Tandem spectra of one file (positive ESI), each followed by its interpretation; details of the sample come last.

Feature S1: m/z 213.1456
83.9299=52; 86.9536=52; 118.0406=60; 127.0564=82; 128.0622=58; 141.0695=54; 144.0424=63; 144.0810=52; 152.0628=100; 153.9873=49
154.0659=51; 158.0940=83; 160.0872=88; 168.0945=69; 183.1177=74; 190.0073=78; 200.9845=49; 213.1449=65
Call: No annotation. Elutes at 423 s. Collision energy 15.

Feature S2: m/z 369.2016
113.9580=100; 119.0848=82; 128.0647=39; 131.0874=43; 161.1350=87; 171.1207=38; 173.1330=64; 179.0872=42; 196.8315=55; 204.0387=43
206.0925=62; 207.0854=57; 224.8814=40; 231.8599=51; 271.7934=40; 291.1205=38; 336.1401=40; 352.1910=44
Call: Ion formula probably C21H30NaO4+. Much of the strong signal is not assigned to this ion. Elutes at 391 s. Collision energy 15.

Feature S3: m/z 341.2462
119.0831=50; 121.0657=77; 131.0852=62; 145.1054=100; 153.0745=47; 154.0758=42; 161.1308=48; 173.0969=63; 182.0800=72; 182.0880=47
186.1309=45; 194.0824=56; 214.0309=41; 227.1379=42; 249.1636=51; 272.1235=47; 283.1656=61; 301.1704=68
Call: Ion formula probably C23H33O2+. Much of the strong signal is not assigned to this ion. Elutes at 415 s. Collision energy 15.

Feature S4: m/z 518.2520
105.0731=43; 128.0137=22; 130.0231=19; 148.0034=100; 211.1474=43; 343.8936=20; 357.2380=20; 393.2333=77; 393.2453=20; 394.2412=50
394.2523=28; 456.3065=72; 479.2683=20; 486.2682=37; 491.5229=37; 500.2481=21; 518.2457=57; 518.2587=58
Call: Ion formula probably C26H41NNaO6S+. This scan alone may not settle the call. Confidence 0.85. Elutes at 418 s. Collision energy 15.
Peak formulas, by exact mass: 105.0731 C5H13S+ | 211.1474 C16H19+ | 357.2380 C21H34NaO3+ (loss of C5H7NO3S) | 393.2333 C22H35NO3S+• | 394.2412 C22H36NO3S+ (loss of C4H5NaO3) | 394.2523 C24H37NNaS+ (loss of C2H4O6) | 518.2587 C26H41NNaO6S+ precursor

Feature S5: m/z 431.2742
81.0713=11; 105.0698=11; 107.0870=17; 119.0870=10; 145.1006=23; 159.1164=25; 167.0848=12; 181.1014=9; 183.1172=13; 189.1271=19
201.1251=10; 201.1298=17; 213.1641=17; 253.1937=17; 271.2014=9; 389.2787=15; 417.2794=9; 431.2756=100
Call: Ion formula probably C24H40NaO5+. Confidence 0.52. Elutes at 428 s. Collision energy 15.
Peak formulas, by exact mass: 105.0698 C8H9+ | 145.1006 C11H13+ | 159.1164 C12H15+ | 167.0848 C13H11+ | 181.1014 C14H13+ | 183.1172 C14H15+ | 189.1271 C13H17O+ | 201.1251 C12H18NaO+ | 213.1641 C16H21+ | 431.2756 C24H40NaO5+ precursor

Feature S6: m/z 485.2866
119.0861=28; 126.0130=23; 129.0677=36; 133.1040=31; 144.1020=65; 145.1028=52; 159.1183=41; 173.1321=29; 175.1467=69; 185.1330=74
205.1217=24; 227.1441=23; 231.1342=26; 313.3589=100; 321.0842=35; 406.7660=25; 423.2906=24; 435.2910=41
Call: Ion formula probably C29H41O6+. This ion alone may not settle the call. Much of the strong signal is not assigned to this ion. Elutes at 416 s. Collision energy 15.

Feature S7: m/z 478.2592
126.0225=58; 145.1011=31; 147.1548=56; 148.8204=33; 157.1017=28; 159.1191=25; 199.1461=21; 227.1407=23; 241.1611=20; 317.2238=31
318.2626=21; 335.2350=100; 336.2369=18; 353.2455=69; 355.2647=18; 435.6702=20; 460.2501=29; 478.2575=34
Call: Likely formula C26H43NO7S ([M+H-2H2O]+, ion C26H40NO5S+). Likely class: Steroids and steroid derivatives. Confidence 0.82. Elutes at 408 s. Collision energy 15.
Peak formulas, by exact mass: 126.0225 C2H8NO3S+ | 145.1011 C11H13+ | 157.1017 C12H13+ | 241.1611 C14H25OS+ | 335.2350 C24H31O+ (loss of C2H9NO4S) | 353.2455 C24H33O2+ (loss of C2H7NO3S) | 460.2501 C26H38NO4S+ (loss of H2O) | 478.2575 C26H40NO5S+ precursor
Candidates for C26H43NO7S [M+H-2H2O]+, with the chance of each: 0.06 CC(CCC(=O)NCCS(=O)(=O)O)C1CCC2C3C(=O)C(O)C4CC(O)CCC4(C)C3CCC12C (in silico) | 0.06 CC(CCC(=O)NCCS(=O)(=O)O)C1CCC2C3C(O)CC4CC(O)CCC4(C)C3CC(=O)C12C | 0.88 other

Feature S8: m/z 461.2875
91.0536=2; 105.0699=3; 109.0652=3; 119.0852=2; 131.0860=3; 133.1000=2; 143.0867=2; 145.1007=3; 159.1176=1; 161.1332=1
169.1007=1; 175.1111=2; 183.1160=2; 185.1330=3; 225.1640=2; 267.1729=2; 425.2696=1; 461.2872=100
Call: Likely formula C27H40O6 ([M+H]+, ion C27H41O6+). Confidence 0.75. Elutes at 422 s. Collision energy 15.
Peak formulas, by exact mass: 91.0536 C7H7+ | 105.0699 C8H9+ | 109.0652 C7H9O+ | 119.0852 C9H11+ | 131.0860 C10H11+ | 145.1007 C11H13+ | 159.1176 C12H15+ | 161.1332 C12H17+ | 169.1007 C13H13+ | 175.1111 C12H15O+ | 183.1160 C14H15+ | 185.1330 C14H17+ | 225.1640 C17H21+ | 267.1729 C19H23O+ (loss of C8H18O5) | 425.2696 C27H37O4+ (loss of 2 H2O) | 461.2872 C27H41O6+ precursor

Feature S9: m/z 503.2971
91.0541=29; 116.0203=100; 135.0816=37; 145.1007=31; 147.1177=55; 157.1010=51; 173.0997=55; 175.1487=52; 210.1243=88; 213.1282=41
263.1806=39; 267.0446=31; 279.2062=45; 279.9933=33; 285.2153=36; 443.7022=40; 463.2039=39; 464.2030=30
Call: Ion formula probably C29H43O7+. This scan alone may not settle the call. Much of the strong signal is not assigned to this ion. Elutes at 414 s. Collision energy 15.

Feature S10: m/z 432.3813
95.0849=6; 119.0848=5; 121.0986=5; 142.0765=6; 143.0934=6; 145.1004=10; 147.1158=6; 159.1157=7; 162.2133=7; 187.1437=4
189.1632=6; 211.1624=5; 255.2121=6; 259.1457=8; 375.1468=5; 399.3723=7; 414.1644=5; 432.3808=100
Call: Ion formula probably C28H50NO2+. Elutes at 406 s. Collision energy 15.

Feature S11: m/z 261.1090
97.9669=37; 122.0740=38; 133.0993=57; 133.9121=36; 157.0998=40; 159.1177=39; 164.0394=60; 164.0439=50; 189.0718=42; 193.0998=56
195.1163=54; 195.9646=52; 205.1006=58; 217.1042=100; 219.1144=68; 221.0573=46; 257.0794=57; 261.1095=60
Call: Not annotated. Elutes at 427 s. Collision energy 15.

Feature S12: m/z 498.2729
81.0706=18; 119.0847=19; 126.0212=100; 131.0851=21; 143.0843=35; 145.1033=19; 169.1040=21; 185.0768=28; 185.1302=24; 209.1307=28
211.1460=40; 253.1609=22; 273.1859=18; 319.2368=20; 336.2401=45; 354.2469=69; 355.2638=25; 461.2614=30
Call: Unassigned. Elutes at 411 s. Collision energy 15.

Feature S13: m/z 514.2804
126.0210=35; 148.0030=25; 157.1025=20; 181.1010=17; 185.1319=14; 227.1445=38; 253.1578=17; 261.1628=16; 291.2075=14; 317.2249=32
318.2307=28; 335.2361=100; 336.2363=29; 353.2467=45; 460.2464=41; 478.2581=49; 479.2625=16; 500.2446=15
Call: Tentatively 7-oxo-taurodeoxycholate, CC(CCC(=O)NCCS(=O)(=O)O)C1CCC2C3C(=O)CC4CC(O)CCC4(C)C3CC(O)C12C or a related isomer (C26H43NO7S, [M+H]+). Likely class: Steroids and steroid derivatives. Confidence 0.51. Elutes at 410 s. Collision energy 15.
Peak formulas, by exact mass: 126.0210 C2H8NO3S+ | 181.1010 C14H13+ | 185.1319 C14H17+ | 253.1578 C18H21O+ | 261.1628 C20H21+ | 317.2249 C24H29+ (loss of C2H15NO7S) | 335.2361 C24H31O+ (loss of C2H13NO6S) | 353.2467 C24H33O2+ (loss of C2H11NO5S) | 460.2464 C23H40O7S+•
Candidates for C26H43NO7S [M+H]+, with the chance of each: 0.39 7-oxo-taurodeoxycholate, CC(CCC(=O)NCCS(=O)(=O)O)C1CCC2C3C(=O)CC4CC(O)CCC4(C)C3CC(O)C12C | 0.03 CC(CCC(=O)NCCS(=O)(=O)O)C1CCC23C4C(CC(O)C12C)C1(C)CCC(O)CC1CC43O | 0.58 other

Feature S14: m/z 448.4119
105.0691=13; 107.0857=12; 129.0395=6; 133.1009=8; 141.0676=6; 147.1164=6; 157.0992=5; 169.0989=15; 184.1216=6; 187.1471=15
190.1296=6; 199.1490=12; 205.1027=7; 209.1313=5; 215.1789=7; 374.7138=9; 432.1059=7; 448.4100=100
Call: No confident match or formula. Elutes at 424 s. Collision energy 15.

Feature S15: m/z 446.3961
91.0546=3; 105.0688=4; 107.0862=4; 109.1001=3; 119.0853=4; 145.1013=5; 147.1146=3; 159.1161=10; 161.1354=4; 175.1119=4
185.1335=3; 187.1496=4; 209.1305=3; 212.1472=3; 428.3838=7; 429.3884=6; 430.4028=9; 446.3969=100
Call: Ion formula probably C29H52NO2+. This scan alone may not settle the call. Elutes at 420 s. Collision energy 15.

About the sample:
Instrument: Waters SYNAPT G2-S
